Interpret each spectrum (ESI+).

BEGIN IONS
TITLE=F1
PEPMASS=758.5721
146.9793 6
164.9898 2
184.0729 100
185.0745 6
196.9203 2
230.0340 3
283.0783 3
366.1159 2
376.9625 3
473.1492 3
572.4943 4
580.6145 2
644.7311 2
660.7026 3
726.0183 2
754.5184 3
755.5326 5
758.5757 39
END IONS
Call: Likely formula C42H80NO8P ([M+H]+, ion C42H81NO8P+). Likely class: Glycerophospholipids. (p = 0.84). Eluted at 460 s.
Peak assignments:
- 184.0729 C5H15NO4P+

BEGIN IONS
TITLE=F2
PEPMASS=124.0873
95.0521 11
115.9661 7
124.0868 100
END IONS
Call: Ion formula C6H10N3+; adduct and structure open. This scan alone may not settle the call. Eluted at 498 s.

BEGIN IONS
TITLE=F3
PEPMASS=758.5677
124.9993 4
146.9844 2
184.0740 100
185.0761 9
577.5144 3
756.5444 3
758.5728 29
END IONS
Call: Tentatively the lipid PC 34:2 (C42H80NO8P, [M+H]+). (p = 0.53). Eluted at 517 s.
Peak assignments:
- 124.9993 C2H6O4P+
- 758.5728 C42H81NO8P+ (precursor)

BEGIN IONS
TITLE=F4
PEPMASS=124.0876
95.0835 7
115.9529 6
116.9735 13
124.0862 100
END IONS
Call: Best ion formula, uncertain: C6H10N3+. This scan alone may not settle the call. Eluted at 496 s.

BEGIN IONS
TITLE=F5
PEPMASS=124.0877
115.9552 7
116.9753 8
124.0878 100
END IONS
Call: Best ion formula, uncertain: C6H10N3+. This scan alone may not settle the call. Eluted at 499 s.

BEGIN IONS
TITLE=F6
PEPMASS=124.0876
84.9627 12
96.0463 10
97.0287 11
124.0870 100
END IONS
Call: Best ion formula, uncertain: C6H10N3+. Eluted at 467 s.

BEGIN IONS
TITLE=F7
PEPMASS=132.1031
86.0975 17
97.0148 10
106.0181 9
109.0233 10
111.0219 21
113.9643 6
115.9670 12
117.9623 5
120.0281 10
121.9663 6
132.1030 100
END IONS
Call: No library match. No formula scored well. Neutral losses: CH2O2 to 86.0975. Small ions: 86.0975 C5H12N+. Eluted at 511 s.

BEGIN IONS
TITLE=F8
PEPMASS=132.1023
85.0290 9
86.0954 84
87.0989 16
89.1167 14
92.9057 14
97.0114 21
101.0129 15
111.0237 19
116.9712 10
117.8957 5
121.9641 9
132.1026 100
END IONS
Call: Ion formula C6H14NO2+; adduct and structure open. This scan alone may not settle the call. Eluted at 546 s.

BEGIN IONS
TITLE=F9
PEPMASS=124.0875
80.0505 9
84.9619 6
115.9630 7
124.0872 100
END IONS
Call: Likely formula C6H9N3 ([M+H]+, ion C6H10N3+). Eluted at 531 s.

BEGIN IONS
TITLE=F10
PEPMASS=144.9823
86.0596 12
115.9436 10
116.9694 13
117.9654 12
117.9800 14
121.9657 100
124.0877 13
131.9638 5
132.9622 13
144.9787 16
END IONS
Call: Reads as inorganic or metal-containing ion. (p = 0.80). Eluted at 525 s.

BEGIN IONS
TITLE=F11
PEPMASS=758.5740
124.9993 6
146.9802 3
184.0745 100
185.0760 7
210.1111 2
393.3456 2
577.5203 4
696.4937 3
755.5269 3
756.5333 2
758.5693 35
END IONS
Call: Probably PC 34:2, C42H80NO8P, as [M+H]+. (p = 0.75). Eluted at 496 s.
Peak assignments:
- 124.9993 C2H6O4P+
- 577.5203 C37H69O4+
- 758.5693 C42H81NO8P+ (precursor)

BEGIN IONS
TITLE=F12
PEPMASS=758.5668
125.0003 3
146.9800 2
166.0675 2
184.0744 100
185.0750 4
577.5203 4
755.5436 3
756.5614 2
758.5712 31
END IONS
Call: Likely formula C42H80NO8P ([M+H]+, ion C42H81NO8P+). Likely class: Glycerophospholipids. (p = 0.82). Eluted at 528 s.

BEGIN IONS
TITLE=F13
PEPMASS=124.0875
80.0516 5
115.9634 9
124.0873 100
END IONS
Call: Best ion formula, uncertain: C6H10N3+. This scan alone may not settle the call. Eluted at 530 s.

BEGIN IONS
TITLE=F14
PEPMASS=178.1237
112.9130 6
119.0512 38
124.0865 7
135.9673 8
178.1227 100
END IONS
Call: Ion formula C11H16NO+; adduct and structure open. This scan alone may not settle the call. Eluted at 457 s.

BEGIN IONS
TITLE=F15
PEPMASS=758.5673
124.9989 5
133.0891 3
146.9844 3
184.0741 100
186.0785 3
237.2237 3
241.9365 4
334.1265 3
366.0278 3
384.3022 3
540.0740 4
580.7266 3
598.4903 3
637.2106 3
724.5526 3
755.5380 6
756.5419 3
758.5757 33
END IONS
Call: Probably PC 34:2, C42H80NO8P, as [M+H]+. (p = 0.75). Eluted at 446 s.
Peak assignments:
- 124.9989 C2H6O4P+

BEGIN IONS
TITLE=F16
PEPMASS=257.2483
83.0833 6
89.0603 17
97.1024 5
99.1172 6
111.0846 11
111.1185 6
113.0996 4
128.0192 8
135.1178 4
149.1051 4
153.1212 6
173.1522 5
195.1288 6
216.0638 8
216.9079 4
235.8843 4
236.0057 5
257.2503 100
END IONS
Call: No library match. No formula scored well. Small ions: 99.1172 C7H15+, 97.1024 C7H13+, 89.0603 C4H9O2+. Eluted at 463 s.

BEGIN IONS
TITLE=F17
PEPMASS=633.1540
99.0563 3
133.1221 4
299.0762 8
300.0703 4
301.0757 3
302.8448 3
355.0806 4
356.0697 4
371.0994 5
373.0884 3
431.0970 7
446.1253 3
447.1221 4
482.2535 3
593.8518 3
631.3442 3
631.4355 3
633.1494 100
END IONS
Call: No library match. No formula scored well. Small ions: 133.1221 C7H17O2+, 99.0563 C4H7N2O+. Eluted at 555 s.

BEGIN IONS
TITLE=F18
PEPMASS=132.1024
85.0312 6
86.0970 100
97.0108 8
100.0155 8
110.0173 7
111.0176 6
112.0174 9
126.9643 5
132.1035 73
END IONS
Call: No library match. Tentative formulas, best first: C6H14NO2+ (score 0.35, explains 35%). Neutral losses: CH2O2 to 86.0970. Small ions: 86.0970 C5H12N+. Eluted at 448 s.

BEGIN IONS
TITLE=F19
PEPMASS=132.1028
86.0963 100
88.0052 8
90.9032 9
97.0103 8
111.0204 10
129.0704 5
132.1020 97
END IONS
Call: Tentatively Leucine, CC(C)CC(N)C(=O)O or a related isomer (C6H13NO2, [M+H]+). Likely class: Carboxylic acids and derivatives. This scan alone may not settle the call. (p = 0.58). Eluted at 513 s.
Chance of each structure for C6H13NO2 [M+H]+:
- 0.58 Leucine, CC(C)CC(N)C(=O)O
- 0.08 Isoleucine, CCC(C)C(N)C(=O)O
- 0.34 something else
Peak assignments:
- 86.0963 C5H12N+
- 132.1020 C6H14NO2+ (precursor)

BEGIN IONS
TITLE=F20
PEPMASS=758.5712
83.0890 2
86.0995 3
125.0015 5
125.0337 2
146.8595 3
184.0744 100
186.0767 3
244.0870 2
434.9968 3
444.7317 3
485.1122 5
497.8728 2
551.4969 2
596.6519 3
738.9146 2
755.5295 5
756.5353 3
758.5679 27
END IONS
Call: Likely formula C42H80NO8P ([M+H]+, ion C42H81NO8P+). Likely class: Glycerophospholipids. (p = 0.99). Eluted at 471 s.

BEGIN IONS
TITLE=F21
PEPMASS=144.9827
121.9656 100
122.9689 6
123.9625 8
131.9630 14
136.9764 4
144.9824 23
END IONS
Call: Best ion formula, uncertain: C5H2N2NaS+. This scan alone may not settle the call. Some main peaks are unassigned, so the spectrum may be mixed. Eluted at 557 s.

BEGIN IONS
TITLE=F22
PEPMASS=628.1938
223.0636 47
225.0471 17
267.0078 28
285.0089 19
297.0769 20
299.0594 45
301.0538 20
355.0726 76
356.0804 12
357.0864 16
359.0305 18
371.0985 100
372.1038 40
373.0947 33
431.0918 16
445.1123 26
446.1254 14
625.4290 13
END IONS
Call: Best ion formula, uncertain: C27H34NO16+. This scan alone may not settle the call. (p = 0.77). Eluted at 556 s.
Peak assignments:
- 285.0089 C7H9O12+
- 299.0594 C9H15O11+
- 301.0538 C12H13O9+
- 355.0726 C8H19O15+
- 356.0804 C11H18NO12+
- 373.0947 C12H21O13+
- 431.0918 C21H19O10+
- 445.1123 C22H21O10+

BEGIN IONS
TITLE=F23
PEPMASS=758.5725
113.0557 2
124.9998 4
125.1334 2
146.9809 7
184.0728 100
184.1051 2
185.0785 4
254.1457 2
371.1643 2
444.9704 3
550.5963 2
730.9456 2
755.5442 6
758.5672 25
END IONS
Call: Likely formula C42H80NO8P ([M+H]+, ion C42H81NO8P+). Likely class: Glycerophospholipids. (p = 0.98). Eluted at 488 s.
Peak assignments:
- 124.9998 C2H6O4P+
- 184.0728 C5H15NO4P+
- 758.5672 C42H81NO8P+ (precursor)

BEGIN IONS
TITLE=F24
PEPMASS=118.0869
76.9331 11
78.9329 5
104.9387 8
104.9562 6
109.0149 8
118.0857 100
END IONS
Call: Best ion formula, uncertain: C5H12NO2+. Eluted at 456 s.

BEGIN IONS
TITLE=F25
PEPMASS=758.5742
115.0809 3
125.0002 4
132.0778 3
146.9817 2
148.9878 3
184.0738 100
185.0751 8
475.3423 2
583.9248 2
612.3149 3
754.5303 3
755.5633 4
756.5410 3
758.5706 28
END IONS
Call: Likely formula C42H80NO8P ([M+H]+, ion C42H81NO8P+). Likely class: Glycerophospholipids. (p = 0.98). Eluted at 493 s.
Peak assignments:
- 125.0002 C2H6O4P+
- 758.5706 C42H81NO8P+ (precursor)

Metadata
Organism: Mus musculus
MS platform: maXis
Health: autism spectrum disorder model
Data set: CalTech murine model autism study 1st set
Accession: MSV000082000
